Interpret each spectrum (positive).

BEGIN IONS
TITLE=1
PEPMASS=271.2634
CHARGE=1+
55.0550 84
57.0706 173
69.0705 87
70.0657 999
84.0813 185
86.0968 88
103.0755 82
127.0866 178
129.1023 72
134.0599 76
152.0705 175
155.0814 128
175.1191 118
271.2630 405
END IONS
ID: By mass alone: 103.0755 C5H11O2+, 70.0657 C4H8N+, 69.0705 C5H9+, 57.0706 C4H9+, 55.0550 C4H7+. Formula: undetermined. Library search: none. Retention 0.6 min.

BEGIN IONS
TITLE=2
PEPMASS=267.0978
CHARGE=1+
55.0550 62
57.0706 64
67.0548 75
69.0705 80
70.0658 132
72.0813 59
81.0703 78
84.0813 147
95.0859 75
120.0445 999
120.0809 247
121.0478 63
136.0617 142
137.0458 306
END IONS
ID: [M+H]+ of C12H14N2O5, probably Aminobenzoyl-glutamate, Nc1ccc(C(=O)NC(CCC(=O)O)C(=O)O)cc1. Class: Carboxylic acids and derivatives. Estimated probability 0.72. Retention 0.6 min.
Assigned peaks: 55.0550 C4H7+; 57.0706 C4H9+; 67.0548 C5H7+; 69.0705 C5H9+ (C7H6N2O5 lost); 70.0658 C4H8N+ (C8H7NO5 lost); 72.0813 C4H10N+ (C8H5NO5 lost); 81.0703 C6H9+ (C6H6N2O5 lost); 84.0813 C5H10N+ (C7H5NO5 lost); 95.0859 C7H11+ (C5H4N2O5 lost); 120.0445 C7H6NO+ (*C(=O)c1ccc(N)cc1); 120.0809 C8H10N+ (C4H5NO5 lost); 136.0617 C4H10NO4+ (C8H5NO lost); 137.0458 C4H9O5+ (C8H6N2 lost)
Ranked candidates for C12H14N2O5 [M+H]+: Aminobenzoyl-glutamate, Nc1ccc(C(=O)NC(CCC(=O)O)C(=O)O)cc1, p=72%; other, p=28%

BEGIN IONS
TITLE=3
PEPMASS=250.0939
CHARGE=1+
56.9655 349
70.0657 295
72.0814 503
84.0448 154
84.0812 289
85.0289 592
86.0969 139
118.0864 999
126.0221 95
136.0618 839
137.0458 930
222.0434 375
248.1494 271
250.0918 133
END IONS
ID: By mass alone: 118.0864 C5H12NO2+, 86.0969 C5H12N+, 85.0289 C4H5O2+, 84.0812 C5H10N+, 84.0448 C4H6NO+, 72.0814 C4H10N+, 70.0657 C4H8N+. Formula: undetermined. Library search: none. Retention 0.6 min.

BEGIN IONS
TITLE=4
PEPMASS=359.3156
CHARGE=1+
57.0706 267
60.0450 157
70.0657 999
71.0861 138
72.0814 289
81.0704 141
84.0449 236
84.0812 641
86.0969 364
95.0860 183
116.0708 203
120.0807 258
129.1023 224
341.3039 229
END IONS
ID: By mass alone: 120.0807 C8H10N+, 116.0708 C5H10NO2+, 95.0860 C7H11+, 86.0969 C5H12N+, 84.0812 C5H10N+, 84.0449 C4H6NO+, 81.0704 C6H9+, 72.0814 C4H10N+, 71.0861 C5H11+, 70.0657 C4H8N+, 60.0450 C2H6NO+, 57.0706 C4H9+. Formula: undetermined. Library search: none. Retention 0.6 min.

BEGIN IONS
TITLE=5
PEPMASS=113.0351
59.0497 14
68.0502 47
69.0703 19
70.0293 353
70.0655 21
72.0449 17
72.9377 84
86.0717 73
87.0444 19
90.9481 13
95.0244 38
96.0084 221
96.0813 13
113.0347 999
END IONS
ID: [M+H]+ of C4H4N2O2, probably Uracil, O=c1cc[nH]c(=O)[nH]1. Estimated probability 0.82. Retention 0.6 min.
Assigned peaks: 70.0293 C3H4NO+ (HNCO lost); 95.0244 C4H3N2O+ (H2O lost); 96.0084 C4H2NO2+ (NH3 lost); 113.0347 C4H5N2O2+ (precursor)
Ranked candidates for C4H4N2O2 [M+H]+: Uracil, O=c1cc[nH]c(=O)[nH]1, p=82%; other, p=18%

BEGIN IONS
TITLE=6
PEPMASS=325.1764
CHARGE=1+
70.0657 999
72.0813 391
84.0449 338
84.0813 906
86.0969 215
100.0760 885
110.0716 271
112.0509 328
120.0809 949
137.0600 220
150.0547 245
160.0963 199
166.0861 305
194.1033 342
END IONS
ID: Ion formula probably C16H25N2O5+. The call may need more than this one scan. Estimated probability 0.62. Retention 0.6 min.
Assigned peaks: 70.0657 C4H8N+; 72.0813 C4H10N+; 84.0449 C4H6NO+; 84.0813 C5H10N+; 86.0969 C5H12N+; 100.0760 C5H10NO+; 120.0809 C8H10N+; 137.0600 C8H9O2+ (C8H16N2O3 lost); 150.0547 C8H8NO2+ (C8H17NO3 lost); 160.0963 C7H14NO3+ (C9H11NO2 lost); 166.0861 C9H12NO2+ (C7H13NO3 lost); 194.1033 C7H16NO5+ (C9H9N lost)

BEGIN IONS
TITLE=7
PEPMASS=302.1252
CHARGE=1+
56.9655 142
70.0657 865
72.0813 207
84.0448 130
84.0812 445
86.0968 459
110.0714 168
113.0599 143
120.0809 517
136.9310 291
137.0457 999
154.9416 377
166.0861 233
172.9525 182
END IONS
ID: By mass alone: 120.0809 C8H10N+, 113.0599 C6H9O2+, 110.0714 C5H8N3+, 86.0968 C5H12N+, 84.0812 C5H10N+, 84.0448 C4H6NO+, 72.0813 C4H10N+, 70.0657 C4H8N+. Tentative formulas, best first: C14H16N5O3+, score 0.39. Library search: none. Retention 0.6 min.

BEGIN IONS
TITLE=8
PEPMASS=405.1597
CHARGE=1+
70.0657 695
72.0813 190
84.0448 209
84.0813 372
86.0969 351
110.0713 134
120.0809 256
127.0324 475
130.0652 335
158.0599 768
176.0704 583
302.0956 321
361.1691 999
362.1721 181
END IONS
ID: By mass alone: 130.0652 C9H8N+, 120.0809 C8H10N+, 110.0713 C5H8N3+, 86.0969 C5H12N+, 84.0813 C5H10N+, 84.0448 C4H6NO+, 72.0813 C4H10N+, 70.0657 C4H8N+. Tentative formulas, best first: C19H25N4O4S+, score 0.46. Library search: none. Retention 0.6 min.

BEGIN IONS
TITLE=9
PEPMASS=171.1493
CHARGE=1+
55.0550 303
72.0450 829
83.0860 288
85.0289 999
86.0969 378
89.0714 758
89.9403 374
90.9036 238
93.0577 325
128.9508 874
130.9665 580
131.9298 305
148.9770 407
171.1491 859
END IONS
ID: Ion formula probably C9H19N2O+. A better scan would help confirm this. Retention 0.7 min.

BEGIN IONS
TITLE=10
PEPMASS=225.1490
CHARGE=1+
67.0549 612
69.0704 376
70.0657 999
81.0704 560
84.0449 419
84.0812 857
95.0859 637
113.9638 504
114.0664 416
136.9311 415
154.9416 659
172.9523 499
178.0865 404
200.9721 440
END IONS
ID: By mass alone: 95.0859 C7H11+, 81.0704 C6H9+, 69.0704 C5H9+, 67.0549 C5H7+. Formula: undetermined. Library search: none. Retention 0.7 min.

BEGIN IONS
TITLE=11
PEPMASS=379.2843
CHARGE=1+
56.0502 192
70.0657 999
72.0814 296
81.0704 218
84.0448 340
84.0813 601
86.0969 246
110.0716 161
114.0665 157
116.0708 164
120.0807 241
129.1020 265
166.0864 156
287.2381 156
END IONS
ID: By mass alone: 120.0807 C8H10N+, 116.0708 C5H10NO2+, 114.0665 C4H8N3O+, 110.0716 C5H8N3+, 86.0969 C5H12N+, 84.0813 C5H10N+, 84.0448 C4H6NO+, 81.0704 C6H9+, 72.0814 C4H10N+, 70.0657 C4H8N+, 56.0502 C3H6N+. Formula: undetermined. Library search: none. Retention 0.7 min.

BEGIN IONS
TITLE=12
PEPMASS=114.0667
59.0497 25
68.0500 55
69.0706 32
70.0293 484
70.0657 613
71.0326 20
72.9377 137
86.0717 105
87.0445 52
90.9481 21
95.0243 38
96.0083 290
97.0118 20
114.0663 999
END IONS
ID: Ion formula probably C4H8N3O+. Retention 0.7 min.

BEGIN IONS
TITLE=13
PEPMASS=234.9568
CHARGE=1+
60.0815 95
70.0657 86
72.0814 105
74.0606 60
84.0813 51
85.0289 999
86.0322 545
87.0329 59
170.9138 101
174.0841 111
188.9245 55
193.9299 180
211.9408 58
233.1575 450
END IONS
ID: Reads as inorganic or metal-containing ion. A better scan would help confirm this. Estimated probability 0.78. Retention 0.7 min.

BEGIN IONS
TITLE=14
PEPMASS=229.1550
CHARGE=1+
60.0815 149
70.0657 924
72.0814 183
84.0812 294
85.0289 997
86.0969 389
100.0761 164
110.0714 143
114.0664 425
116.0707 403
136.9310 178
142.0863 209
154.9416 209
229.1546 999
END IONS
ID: C11H21N2O3+; most likely C11H20N2O3 as [M+H]+. No structure assigned. Estimated probability 0.76. Retention 0.7 min.
Assigned peaks: 60.0815 C3H10N+ (C8H11NO3 lost); 70.0657 C4H8N+ (C7H13NO3 lost); 72.0814 C4H10N+ (C7H11NO3 lost); 84.0812 C5H10N+ (C6H11NO3 lost); 85.0289 C4H5O2+ (C7H16N2O lost); 86.0969 C5H12N+ (C6H9NO3 lost); 100.0761 C5H10NO+ (C6H11NO2 lost); 116.0707 C5H10NO2+ (C6H11NO lost); 142.0863 C7H12NO2+ (C4H9NO lost); 229.1546 C11H21N2O3+ (precursor)

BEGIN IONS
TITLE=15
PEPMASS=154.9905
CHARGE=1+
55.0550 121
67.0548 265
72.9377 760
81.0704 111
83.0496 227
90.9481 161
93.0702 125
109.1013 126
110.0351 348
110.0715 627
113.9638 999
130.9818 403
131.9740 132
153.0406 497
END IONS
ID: Reads as iron adduct ion (FeC4H7N2O+). Estimated probability 0.94. Retention 0.7 min.

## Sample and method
Sample origin: Mus musculus
Acquired on: Q Exactive Plus
Intestine segment position: C
Health: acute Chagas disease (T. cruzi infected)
Treatment: carnitine
Material: large intestine tissue
Time: 10 days of treatment
Title: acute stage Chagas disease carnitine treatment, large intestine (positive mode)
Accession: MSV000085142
